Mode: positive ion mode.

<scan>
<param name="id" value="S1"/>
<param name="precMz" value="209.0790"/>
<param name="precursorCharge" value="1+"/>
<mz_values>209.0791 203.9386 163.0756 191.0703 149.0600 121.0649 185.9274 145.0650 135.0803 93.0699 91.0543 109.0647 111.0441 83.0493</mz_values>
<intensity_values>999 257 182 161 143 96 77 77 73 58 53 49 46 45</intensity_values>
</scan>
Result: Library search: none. No formula scored well. By mass alone: 121.0649 C8H9O+, 111.0441 C6H7O2+, 109.0647 C7H9O+, 93.0699 C7H9+, 91.0543 C7H7+, 83.0493 C5H7O+. Possible markers: 91.0543 (benzyl or tropylium). RT 443 s.

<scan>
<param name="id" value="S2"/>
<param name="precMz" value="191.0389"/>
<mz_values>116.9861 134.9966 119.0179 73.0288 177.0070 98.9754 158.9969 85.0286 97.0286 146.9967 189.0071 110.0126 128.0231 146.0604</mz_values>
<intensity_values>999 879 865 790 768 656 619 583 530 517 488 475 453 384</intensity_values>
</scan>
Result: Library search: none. No formula scored well. By mass alone: 97.0286 C5H5O2+, 85.0286 C4H5O2+, 73.0288 C3H5O2+. RT 81 s.

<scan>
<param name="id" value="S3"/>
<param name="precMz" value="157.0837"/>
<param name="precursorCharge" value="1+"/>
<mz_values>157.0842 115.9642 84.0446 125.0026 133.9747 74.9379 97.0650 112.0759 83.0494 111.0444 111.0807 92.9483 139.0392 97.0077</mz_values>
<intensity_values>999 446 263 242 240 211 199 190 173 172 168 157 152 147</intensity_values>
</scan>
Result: Ion formula C6H14NaO3+; adduct and structure open. Another ion of the same compound would help confirm this. Some main peaks are unassigned, so the spectrum may be mixed. RT 446 s.

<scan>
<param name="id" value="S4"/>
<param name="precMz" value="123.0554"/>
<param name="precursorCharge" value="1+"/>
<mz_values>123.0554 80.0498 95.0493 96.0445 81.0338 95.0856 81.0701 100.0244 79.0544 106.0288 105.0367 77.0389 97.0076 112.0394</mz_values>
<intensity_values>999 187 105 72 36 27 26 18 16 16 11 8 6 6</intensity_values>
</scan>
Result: [M+H]+ of C6H6N2O; best candidate, uncertain: Nicotinamide, NC(=O)c1cccnc1. Likely class: Pyridines and derivatives. RT 91 s.
Chance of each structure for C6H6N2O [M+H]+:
- Nicotinamide, NC(=O)c1cccnc1 (0.51)
- none of these (0.49)
Peak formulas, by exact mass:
- 80.0498: C5H6N+
- 81.0338: C5H5O+
- 96.0445: C5H6NO+
- 106.0288: C6H4NO+
- 123.0554: C6H7N2O+ (precursor)

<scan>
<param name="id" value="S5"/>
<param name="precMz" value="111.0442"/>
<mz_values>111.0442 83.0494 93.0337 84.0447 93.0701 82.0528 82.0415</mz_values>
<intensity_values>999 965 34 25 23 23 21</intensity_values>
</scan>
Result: Likely formula C6H6O2 ([M+H]+, ion C6H7O2+). RT 178 s.
Chance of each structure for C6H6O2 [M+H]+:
- Hydroquinone, Oc1ccc(O)cc1 (0.09)
- Resorcinol, Oc1cccc(O)c1 (0.06)
- Catechol, Oc1ccccc1O (0.06)
- 5-Methylfurfural, Cc1ccc(C=O)o1 (0.04)
- none of these (0.75)
Peak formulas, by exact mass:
- 83.0494: C5H7O+
- 111.0442: C6H7O2+ (precursor)

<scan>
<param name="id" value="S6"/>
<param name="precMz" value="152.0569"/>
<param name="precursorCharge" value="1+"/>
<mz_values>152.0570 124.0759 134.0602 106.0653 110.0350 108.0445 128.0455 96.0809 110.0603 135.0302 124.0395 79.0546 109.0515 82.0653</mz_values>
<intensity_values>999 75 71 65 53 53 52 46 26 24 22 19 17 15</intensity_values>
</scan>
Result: Ion formula C5H6N5O+; adduct and structure open. RT 188 s.

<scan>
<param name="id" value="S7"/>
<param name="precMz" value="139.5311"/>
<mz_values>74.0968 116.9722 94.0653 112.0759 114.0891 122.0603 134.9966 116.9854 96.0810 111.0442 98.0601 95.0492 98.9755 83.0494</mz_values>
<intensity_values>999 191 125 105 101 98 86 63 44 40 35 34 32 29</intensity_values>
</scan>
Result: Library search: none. No formula scored well. RT 81 s.

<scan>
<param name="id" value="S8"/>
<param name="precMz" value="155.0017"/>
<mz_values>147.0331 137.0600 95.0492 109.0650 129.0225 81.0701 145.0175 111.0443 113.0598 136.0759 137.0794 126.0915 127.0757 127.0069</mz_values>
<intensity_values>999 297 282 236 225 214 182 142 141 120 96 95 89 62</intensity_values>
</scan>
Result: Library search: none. No formula scored well. RT 202 s.

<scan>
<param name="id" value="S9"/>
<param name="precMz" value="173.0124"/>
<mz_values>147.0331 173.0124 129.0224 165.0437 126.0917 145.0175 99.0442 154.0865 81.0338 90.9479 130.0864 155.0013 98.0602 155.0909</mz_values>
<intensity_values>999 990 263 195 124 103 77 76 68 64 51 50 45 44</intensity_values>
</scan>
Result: Probably not a sample metabolite as such: calcium adduct ion, CaC5H9O4+. RT 205 s.

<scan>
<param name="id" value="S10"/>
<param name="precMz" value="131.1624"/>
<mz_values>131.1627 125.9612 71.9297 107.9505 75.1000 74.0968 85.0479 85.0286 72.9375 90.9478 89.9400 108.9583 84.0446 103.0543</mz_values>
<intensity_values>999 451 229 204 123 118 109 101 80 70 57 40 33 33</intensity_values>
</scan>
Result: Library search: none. No formula scored well. Neutral losses: C4H8 to 75.1000. RT 445 s.

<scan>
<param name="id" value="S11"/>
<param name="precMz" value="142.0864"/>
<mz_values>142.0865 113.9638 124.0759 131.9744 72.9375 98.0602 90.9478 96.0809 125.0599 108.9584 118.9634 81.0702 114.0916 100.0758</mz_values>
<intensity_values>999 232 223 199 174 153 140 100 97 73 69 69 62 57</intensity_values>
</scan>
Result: Ion formula C7H12NO2+; adduct and structure open. RT 190 s.
Peak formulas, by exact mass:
- 81.0702: C6H9+
- 96.0809: C6H10N+
- 98.0602: C5H8NO+
- 100.0758: C5H10NO+
- 114.0916: C6H12NO+
- 124.0759: C7H10NO+
- 125.0599: C7H9O2+
- 142.0865: C7H12NO2+ (precursor)

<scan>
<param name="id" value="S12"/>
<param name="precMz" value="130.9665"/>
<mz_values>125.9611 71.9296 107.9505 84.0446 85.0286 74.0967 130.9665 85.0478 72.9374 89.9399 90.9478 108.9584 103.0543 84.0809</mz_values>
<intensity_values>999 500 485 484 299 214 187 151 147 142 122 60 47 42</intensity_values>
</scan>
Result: Reads as inorganic or metal-containing ion. RT 241 s.

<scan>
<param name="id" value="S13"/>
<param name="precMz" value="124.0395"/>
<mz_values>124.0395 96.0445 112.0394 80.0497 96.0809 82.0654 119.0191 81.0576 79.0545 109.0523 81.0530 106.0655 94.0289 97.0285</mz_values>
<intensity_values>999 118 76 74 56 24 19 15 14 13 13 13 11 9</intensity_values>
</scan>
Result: Likely formula C6H5NO2 ([M+H]+, ion C6H6NO2+). Likely class: Pyridines and derivatives. This scan alone may not settle the call. RT 100 s.
Chance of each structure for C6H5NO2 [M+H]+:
- nicotinic acid, O=C(O)c1cccnc1 (0.11)
- 1H-azepine-2,3-dione, O=c1cccc[nH]c1=O (0.03)
- none of these (0.86)
Peak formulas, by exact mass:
- 80.0497: C5H6N+
- 94.0289: C5H4NO+
- 96.0445: C5H6NO+
- 97.0285: C5H5O2+
- 124.0395: C6H6NO2+ (precursor)

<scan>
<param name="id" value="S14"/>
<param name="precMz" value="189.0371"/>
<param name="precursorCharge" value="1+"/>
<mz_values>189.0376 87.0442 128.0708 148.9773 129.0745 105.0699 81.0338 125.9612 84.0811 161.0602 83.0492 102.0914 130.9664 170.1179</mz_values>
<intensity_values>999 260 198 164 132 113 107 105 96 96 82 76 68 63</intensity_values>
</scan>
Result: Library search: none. No formula scored well. By mass alone: 87.0442 C4H7O2+. RT 98 s.

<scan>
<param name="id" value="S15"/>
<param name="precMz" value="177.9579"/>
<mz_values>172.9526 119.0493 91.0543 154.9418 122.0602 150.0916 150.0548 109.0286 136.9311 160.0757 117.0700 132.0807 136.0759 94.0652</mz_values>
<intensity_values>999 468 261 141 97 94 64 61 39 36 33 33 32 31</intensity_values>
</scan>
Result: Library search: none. No formula scored well. RT 244 s.

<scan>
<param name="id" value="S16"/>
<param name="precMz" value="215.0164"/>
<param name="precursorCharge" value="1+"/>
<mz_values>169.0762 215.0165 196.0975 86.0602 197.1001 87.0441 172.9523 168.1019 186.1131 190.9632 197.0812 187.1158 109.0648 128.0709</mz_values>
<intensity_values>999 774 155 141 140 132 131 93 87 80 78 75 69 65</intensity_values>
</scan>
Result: Reads as inorganic or metal-containing ion. This scan alone may not settle the call. RT 249 s.

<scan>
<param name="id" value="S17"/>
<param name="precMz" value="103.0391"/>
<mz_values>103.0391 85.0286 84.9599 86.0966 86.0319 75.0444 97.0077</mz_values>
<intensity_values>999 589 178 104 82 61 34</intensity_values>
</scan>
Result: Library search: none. No formula scored well. Neutral losses: H2O to 85.0286, CO to 75.0444. By mass alone: 85.0286 C4H5O2+, 75.0444 C3H7O2+. RT 85 s.

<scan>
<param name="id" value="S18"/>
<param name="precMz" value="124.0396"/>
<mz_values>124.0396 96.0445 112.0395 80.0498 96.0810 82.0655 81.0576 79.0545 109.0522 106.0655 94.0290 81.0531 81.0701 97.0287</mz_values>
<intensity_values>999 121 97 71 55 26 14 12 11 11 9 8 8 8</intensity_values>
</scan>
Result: Likely formula C6H5NO2 ([M+H]+, ion C6H6NO2+). RT 415 s.
Peak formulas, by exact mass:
- 80.0498: C5H6N+
- 94.0290: C5H4NO+
- 96.0445: C5H6NO+
- 97.0287: C5H5O2+
- 124.0396: C6H6NO2+ (precursor)

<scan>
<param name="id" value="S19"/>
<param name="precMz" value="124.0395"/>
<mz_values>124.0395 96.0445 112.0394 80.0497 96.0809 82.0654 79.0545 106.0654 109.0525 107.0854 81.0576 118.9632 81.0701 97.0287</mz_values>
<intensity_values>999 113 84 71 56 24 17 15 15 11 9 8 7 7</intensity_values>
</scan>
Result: Tentative composition C6H6NO2+. Possibly formed in the source. RT 186 s.
Peak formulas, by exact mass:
- 80.0497: C5H6N+
- 96.0445: C5H6NO+
- 97.0287: C5H5O2+
- 124.0395: C6H6NO2+ (precursor)

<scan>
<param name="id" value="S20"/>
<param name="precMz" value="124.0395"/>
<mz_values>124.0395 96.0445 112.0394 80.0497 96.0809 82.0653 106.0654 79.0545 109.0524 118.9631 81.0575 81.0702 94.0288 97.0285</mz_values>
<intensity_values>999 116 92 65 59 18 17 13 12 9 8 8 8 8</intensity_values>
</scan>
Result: Likely formula C6H5NO2 ([M+H]+, ion C6H6NO2+). RT 316 s.
Peak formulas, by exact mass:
- 80.0497: C5H6N+
- 94.0288: C5H4NO+
- 96.0445: C5H6NO+
- 97.0285: C5H5O2+
- 124.0395: C6H6NO2+ (precursor)

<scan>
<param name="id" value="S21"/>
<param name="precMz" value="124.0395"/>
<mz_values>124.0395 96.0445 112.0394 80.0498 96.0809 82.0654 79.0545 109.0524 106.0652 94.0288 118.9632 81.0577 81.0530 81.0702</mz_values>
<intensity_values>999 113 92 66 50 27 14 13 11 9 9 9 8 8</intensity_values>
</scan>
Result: Tentative composition C6H6NO2+. This spectrum alone may not be enough to confirm it. RT 270 s.
Chance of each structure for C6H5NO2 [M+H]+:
- nicotinic acid, O=C(O)c1cccnc1 (0.34)
- Isonicotinic acid, O=C(O)c1ccncc1 (0.03)
- none of these (0.63)
Peak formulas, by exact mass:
- 80.0498: C5H6N+
- 94.0288: C5H4NO+
- 96.0445: C5H6NO+
- 124.0395: C6H6NO2+ (precursor)

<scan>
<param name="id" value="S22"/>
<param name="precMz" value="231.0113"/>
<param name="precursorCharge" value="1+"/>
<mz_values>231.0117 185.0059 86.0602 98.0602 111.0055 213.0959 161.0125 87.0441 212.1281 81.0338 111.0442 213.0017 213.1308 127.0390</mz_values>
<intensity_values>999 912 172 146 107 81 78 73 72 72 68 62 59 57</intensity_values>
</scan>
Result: [M+Na]+ of C6H8O8; best candidate, uncertain: Hydroxycitric acid, O=C(O)CC(O)(C(=O)O)C(O)C(=O)O. Likely class: Carboxylic acids and derivatives. RT 100 s.
Chance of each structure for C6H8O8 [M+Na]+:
- Hydroxycitric acid, O=C(O)CC(O)(C(=O)O)C(O)C(=O)O (0.58)
- (2,3-diformyloxy-2,3-dihydroxypropyl) formate, O=COCC(O)(OC=O)C(O)OC=O (0.04)
- none of these (0.38)
Peak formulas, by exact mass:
- 111.0055: C3H4NaO3+
- 185.0059: C5H6NaO6+
- 213.0017: C6H6NaO7+
- 231.0117: C6H8NaO8+ (precursor)

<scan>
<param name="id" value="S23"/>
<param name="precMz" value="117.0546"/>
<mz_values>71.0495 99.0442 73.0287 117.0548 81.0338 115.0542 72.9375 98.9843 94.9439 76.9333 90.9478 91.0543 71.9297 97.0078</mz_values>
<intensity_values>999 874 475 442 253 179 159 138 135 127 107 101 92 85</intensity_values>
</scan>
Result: Likely formula C5H8O3 ([M+H]+, ion C5H9O3+). RT 335 s.
Peak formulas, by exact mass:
- 71.0495: C4H7O+
- 73.0287: C3H5O2+
- 81.0338: C5H5O+
- 99.0442: C5H7O2+
- 117.0548: C5H9O3+ (precursor)

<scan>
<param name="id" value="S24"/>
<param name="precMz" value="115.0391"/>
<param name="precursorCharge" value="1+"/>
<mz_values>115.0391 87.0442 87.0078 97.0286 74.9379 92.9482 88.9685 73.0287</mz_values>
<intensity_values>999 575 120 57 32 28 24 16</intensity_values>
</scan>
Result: Likely formula C5H6O3 ([M+H]+, ion C5H7O3+). RT 360 s.
Chance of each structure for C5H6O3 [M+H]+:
- 2,3-dihydro-1,4-dioxepin-5-one, O=C1C=COCCO1 (0.10)
- 2H-pyran-4,5-diol, OC1=CCOC=C1O (0.03)
- none of these (0.87)
Peak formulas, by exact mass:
- 87.0078: C3H3O3+
- 87.0442: C4H7O2+
- 97.0286: C5H5O2+
- 115.0391: C5H7O3+ (precursor)

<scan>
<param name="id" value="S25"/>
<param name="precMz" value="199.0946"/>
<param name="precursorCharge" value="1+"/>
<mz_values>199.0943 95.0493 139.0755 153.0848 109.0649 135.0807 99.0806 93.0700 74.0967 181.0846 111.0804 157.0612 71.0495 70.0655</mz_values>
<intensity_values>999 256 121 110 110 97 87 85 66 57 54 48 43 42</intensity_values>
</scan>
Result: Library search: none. No formula scored well. Neutral losses: H2O to 181.0846. By mass alone: 157.0612 C6H9N2O3+, 111.0804 C7H11O+, 99.0806 C6H11O+, 71.0495 C4H7O+, 70.0655 C4H8N+. Possible markers: 70.0655 (proline immonium). RT 444 s.

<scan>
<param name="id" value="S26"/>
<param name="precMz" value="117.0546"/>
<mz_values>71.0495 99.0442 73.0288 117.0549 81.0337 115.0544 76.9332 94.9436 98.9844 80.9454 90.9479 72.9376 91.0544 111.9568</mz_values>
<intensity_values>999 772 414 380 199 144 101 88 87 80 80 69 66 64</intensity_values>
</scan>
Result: Likely formula C5H8O3 ([M+H]+, ion C5H9O3+). RT 211 s.
Peak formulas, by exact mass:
- 71.0495: C4H7O+
- 73.0288: C3H5O2+
- 81.0337: C5H5O+
- 99.0442: C5H7O2+
- 117.0549: C5H9O3+ (precursor)

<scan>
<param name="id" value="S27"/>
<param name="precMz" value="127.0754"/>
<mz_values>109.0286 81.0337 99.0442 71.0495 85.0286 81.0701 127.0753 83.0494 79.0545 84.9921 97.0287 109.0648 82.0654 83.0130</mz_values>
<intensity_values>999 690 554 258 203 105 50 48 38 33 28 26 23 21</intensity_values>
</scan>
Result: Likely formula C7H10O2 ([M+H]+, ion C7H11O2+). RT 323 s.
Chance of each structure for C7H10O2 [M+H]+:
- 2-(Ethoxymethyl)furan, CCOCc1ccco1 (0.31)
- 6-heptynoic acid, C#CCCCCC(=O)O (0.08)
- 3-propylcyclobutane-1,2-dione, CCCC1CC(=O)C1=O (0.03)
- none of these (0.58)
Peak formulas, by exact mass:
- 71.0495: C4H7O+
- 81.0337: C5H5O+
- 81.0701: C6H9+
- 83.0494: C5H7O+
- 85.0286: C4H5O2+
- 99.0442: C5H7O2+
- 127.0753: C7H11O2+ (precursor)

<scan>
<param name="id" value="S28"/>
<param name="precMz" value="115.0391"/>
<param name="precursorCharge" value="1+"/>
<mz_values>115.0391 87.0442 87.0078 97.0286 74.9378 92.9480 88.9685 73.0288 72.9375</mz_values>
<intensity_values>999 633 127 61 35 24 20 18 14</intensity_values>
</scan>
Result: Likely formula C5H6O3 ([M+H]+, ion C5H7O3+). RT 306 s.
Chance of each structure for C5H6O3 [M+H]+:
- 2,3-dihydro-1,4-dioxepin-5-one, O=C1C=COCCO1 (0.10)
- 2H-pyran-4,5-diol, OC1=CCOC=C1O (0.03)
- none of these (0.87)
Peak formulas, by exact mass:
- 87.0078: C3H3O3+
- 87.0442: C4H7O2+
- 97.0286: C5H5O2+
- 115.0391: C5H7O3+ (precursor)

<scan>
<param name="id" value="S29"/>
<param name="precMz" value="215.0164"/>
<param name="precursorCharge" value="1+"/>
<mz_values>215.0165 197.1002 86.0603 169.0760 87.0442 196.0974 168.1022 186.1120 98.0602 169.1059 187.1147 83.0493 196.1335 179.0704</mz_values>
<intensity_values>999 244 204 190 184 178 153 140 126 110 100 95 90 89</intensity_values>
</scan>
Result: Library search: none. No formula scored well. By mass alone: 87.0442 C4H7O2+. RT 99 s.

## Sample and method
Organism or sample type: Solanum lycopersicum
MS platform: Q Exactive
Preparation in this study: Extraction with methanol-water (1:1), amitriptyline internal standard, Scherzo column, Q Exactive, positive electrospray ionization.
Extract: methanol-water (1:1)
Material: Seed
Method: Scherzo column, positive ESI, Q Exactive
Title: Tomato Endophyte Positive Mode
Tags: Tomato, Endophyte
MassIVE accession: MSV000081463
